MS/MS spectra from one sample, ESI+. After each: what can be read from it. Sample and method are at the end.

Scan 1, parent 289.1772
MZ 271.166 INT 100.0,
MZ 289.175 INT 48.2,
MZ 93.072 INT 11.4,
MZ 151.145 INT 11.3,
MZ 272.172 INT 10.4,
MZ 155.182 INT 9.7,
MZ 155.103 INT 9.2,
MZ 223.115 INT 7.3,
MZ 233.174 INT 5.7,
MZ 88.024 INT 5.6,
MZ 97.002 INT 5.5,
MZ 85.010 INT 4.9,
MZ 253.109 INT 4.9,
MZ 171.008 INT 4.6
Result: Tentative composition C18H25O3+. The call may need more than this one scan. Estimated probability 0.55. RT = 272 s.
Assigned peaks: m/z 271.166 C18H23O2+

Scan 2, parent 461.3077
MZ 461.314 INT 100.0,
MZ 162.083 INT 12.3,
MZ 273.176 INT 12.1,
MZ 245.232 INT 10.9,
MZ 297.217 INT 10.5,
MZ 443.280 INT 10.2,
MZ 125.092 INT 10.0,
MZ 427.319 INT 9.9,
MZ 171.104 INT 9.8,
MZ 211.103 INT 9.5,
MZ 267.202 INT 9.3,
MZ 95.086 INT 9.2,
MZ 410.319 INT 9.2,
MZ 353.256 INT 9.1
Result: Precursor loses H2S to 427.319. Small ions: 95.086 C7H11+. RT = 315 s

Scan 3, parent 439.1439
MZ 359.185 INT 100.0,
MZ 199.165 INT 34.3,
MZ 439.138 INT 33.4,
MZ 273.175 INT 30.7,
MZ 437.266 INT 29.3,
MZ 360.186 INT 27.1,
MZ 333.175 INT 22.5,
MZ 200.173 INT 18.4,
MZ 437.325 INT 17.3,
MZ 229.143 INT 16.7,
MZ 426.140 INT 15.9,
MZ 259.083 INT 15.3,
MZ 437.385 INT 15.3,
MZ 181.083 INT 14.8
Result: Precursor loses SO3 to 359.185, C6H12O6 to 259.083. RT = 340 s

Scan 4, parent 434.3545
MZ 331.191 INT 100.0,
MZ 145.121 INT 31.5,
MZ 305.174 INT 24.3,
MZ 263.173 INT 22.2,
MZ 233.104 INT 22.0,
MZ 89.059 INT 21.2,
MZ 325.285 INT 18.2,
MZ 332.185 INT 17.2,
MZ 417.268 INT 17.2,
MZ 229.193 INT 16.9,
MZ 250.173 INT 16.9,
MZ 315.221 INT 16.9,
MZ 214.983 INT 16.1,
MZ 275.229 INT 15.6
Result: Small ions: 89.059 C4H9O2+. Possible markers: 89.059 (polyethylene glycol unit). RT = 387 s

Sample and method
Species: Homo sapiens
MS platform: maXis
Study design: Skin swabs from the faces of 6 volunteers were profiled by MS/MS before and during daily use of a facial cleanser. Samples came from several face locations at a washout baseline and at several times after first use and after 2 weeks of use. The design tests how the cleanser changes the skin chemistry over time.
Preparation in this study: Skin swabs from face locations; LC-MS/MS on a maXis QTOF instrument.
Treatment: no cleanser (washout, water only)
Time: end of washout, week 4
Material: facial skin swab
Project: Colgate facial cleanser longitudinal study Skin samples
